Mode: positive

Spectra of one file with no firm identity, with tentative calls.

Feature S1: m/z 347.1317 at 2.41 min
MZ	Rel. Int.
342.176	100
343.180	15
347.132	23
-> Composition C13H24NaO9+; not identified further. This ion alone may not settle the call. Some main peaks are unassigned, so the spectrum may be mixed.

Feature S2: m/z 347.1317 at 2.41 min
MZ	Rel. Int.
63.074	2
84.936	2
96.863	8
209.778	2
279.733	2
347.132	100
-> Composition C13H24NaO9+; not identified further. This ion alone may not settle the call.

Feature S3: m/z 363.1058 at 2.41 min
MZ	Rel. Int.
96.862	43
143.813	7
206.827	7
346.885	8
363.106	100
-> Composition C13H24KO9+; not identified further. This ion alone may not settle the call.

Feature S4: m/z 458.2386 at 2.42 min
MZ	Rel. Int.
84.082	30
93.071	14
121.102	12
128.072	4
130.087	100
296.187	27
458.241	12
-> Ranked ion formulas (unconfirmed): C22H36NO9+ (97% of fragment height). Under C22H36NO9+: fragments: 296.187 C16H26NO4+, 121.102 C9H13+, 93.071 C7H9+. Precursor loses C6H10O5 to 296.187.

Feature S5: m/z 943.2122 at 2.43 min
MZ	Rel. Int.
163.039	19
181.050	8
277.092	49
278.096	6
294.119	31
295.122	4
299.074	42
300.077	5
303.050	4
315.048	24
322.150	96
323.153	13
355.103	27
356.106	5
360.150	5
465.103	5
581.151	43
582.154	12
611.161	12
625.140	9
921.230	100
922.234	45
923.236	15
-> Composition C41H44NaO24+; not identified further. This ion alone may not settle the call. Some main peaks are unassigned, so the spectrum may be mixed.

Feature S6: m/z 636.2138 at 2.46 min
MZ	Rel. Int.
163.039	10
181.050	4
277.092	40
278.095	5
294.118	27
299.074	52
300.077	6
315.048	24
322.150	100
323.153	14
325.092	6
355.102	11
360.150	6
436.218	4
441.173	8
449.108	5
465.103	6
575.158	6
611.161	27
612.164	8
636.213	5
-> Best ion formula, uncertain: C26H38NO17+. This ion alone may not settle the call. Confidence 0.79.
Peaks: 636.213 C26H38NO17+ precursor | 436.218 C19H34NO10+ | 360.150 C12H26NO11+ | 355.102 C16H19O9+ | 325.092 C15H17O8+ | 322.150 C13H24NO8+ | 294.118 C11H20NO8+ | 277.092 C11H17O8+ | 181.050 C9H9O4+ | 163.039 C9H7O3+

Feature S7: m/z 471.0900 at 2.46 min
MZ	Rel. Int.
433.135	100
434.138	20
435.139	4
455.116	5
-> Composition C18H24KO12+; not identified further. This ion alone may not settle the call. Some main peaks are unassigned, so the spectrum may be mixed.

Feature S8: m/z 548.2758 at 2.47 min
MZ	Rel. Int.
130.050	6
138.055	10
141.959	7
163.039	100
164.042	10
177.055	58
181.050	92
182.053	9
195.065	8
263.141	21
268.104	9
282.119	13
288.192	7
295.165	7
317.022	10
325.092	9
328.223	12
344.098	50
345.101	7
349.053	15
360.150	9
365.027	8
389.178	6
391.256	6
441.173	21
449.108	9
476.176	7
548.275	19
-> Fragments with one fitting formula: 130.050 C5H8NO3+.

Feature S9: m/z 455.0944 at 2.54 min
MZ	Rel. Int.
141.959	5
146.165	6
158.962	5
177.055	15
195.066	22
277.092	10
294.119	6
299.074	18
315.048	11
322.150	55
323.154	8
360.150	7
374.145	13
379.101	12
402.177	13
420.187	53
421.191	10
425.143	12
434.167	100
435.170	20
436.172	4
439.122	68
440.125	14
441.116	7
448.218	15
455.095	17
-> Best ion formula, uncertain: C18H24KO11+. This ion alone may not settle the call. Some main peaks are unassigned, so the spectrum may be mixed.

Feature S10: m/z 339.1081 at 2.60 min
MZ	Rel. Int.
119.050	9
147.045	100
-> Tentatively O=C(C=Cc1ccc(O)cc1)OC1CC(O)(C(=O)O)CC(O)C1O (C16H18O8, [M+H]+). Confidence 0.51.
Possible structures for C16H18O8 [M+H]+ (probability): O=C(C=Cc1ccc(O)cc1)OC1CC(O)(C(=O)O)CC(O)C1O: 0.51 | 4-P-Coumaroylquinic acid, O=C(C=Cc1ccc(O)cc1)OC1C(O)CC(O)(C(=O)O)CC1O: 0.12 | something else: 0.37
Peaks: 147.045 C9H7O2+ | 119.050 C8H7O+

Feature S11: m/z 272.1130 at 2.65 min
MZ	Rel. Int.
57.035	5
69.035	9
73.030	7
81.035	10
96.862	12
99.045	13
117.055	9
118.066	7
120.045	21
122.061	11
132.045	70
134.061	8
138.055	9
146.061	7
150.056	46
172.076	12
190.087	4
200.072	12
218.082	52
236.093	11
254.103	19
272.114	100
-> Likely O=C(O)c1ccccc1NCC(O)C(O)C(O)CO (C12H17NO6, [M+H]+). Likely class: Benzene and substituted derivatives. Confidence 0.70.
Possible structures for C12H17NO6 [M+H]+ (probability): O=C(O)c1ccccc1NCC(O)C(O)C(O)CO: 0.70 | something else: 0.30
Peaks: 272.114 C12H18NO6+ precursor | 254.103 C12H16NO5+ (loss of H2O) | 236.093 C12H14NO4+ (loss of 2 H2O) | 218.082 C12H12NO3+ (loss of 3 H2O) | 200.072 C12H10NO2+ (loss of H8O4) | 190.087 C11H12NO2+ (loss of CH6O4) | 172.076 C11H10NO+ | 150.056 C8H8NO2+ | 146.061 C9H8NO+ | 138.055 C7H8NO2+ | 134.061 C8H8NO+ | 132.045 C8H6NO+ | 122.061 C7H8NO+ | 120.045 C7H6NO+ | 118.066 C8H8N+ | 117.055 C5H9O3+ | 99.045 C5H7O2+ | 81.035 C5H5O+ | 73.030 C3H5O2+ | 69.035 C4H5O+ | 57.035 C3H5O+

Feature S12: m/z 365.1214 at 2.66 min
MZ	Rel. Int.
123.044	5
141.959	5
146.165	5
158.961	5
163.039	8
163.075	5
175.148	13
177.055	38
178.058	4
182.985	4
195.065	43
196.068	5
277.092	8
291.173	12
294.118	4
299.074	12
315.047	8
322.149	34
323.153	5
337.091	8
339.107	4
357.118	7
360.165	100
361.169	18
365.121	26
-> Composition C16H22NaO8+; not identified further. This ion alone may not settle the call. Some main peaks are unassigned, so the spectrum may be mixed.

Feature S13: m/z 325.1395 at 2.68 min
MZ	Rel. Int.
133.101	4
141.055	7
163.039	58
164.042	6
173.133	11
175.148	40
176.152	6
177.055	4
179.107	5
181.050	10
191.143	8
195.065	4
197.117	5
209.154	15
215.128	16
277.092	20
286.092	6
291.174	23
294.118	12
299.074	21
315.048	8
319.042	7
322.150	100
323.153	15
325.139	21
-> Composition C15H21N2O6+; not identified further. A better scan would help confirm this.

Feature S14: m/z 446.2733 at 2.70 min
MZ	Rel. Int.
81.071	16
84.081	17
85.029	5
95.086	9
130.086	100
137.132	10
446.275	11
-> Ranked ion formulas (unconfirmed): C26H40NO3S+ (94% of fragment height); C20H41NNaO8+ (94% of fragment height); C22H40NO8+ (94% of fragment height). If right, neutral C26H39NO3S, [M+H]+. Under C26H40NO3S+: fragments: 137.132 C10H17+, 130.086 C6H12NO2+, 95.086 C7H11+, 85.029 C4H5O2+, 84.081 C5H10N+, 81.071 C6H9+.

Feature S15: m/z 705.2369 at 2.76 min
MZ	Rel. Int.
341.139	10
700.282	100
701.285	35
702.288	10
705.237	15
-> Best ion formula, uncertain: C32H42NaO16+. A better scan would help confirm this. Some main peaks are unassigned, so the spectrum may be mixed.

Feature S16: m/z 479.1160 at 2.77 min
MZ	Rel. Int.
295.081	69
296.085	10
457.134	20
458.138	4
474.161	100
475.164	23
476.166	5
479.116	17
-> Best ion formula, uncertain: C20H24NaO12+. A better scan would help confirm this. Some main peaks are unassigned, so the spectrum may be mixed.

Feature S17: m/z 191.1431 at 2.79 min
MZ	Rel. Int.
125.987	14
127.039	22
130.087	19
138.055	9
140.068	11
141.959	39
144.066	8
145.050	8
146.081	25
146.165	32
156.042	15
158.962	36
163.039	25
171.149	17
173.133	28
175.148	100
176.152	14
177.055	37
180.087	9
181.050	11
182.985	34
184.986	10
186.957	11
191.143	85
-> Best ion formula, uncertain: C13H19O+. Possibly formed in the source. Some main peaks are unassigned, so the spectrum may be mixed.

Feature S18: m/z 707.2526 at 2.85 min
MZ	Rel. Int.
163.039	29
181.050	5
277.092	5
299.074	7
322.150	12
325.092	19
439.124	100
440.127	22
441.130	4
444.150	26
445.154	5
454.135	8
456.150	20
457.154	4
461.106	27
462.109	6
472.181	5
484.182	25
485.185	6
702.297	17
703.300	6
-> Best ion formula, uncertain: C32H44NaO16+. Confidence 0.55.
Peaks: 484.182 C19H32O14+• | 461.106 C20H22NaO11+ | 456.150 C17H28O14+• | 299.074 C11H16NaO8+ | 181.050 C9H9O4+ | 163.039 C9H7O3+

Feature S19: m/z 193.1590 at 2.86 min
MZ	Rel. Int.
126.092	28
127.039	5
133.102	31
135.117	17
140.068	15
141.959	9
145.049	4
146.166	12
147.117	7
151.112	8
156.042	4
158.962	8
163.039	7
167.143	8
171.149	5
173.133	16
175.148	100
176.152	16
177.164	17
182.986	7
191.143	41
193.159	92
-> C13H21O+; most likely C13H20O as [M+H]+. No structure assigned. Confidence 0.78.
Possible structures for C13H20O [M+H]+ (probability): Edulan II, CC1CC=C2C(C)(C)CC=CC2(C)O1: 0.22 | 2,5,5,8a-tetramethyl-3,8-dihydro-2H-chromene, CC1CC=C2C(C)(C)C=CCC2(C)O1: 0.16 | 5-[(E)-but-2-enylidene]-4,6,6-trimethylcyclohex-3-en-1-ol, CC=CC=C1C(C)=CCC(O)C1(C)C: 0.03 | something else: 0.59
Peaks: 193.159 C13H21O+ precursor | 175.148 C13H19+ (loss of H2O) | 167.143 C11H19O+ (loss of C2H2) | 151.112 C10H15O+ (loss of C3H6) | 147.117 C11H15+ (loss of C2H6O) | 135.117 C10H15+ (loss of C3H6O) | 133.102 C10H13+ (loss of C3H8O)
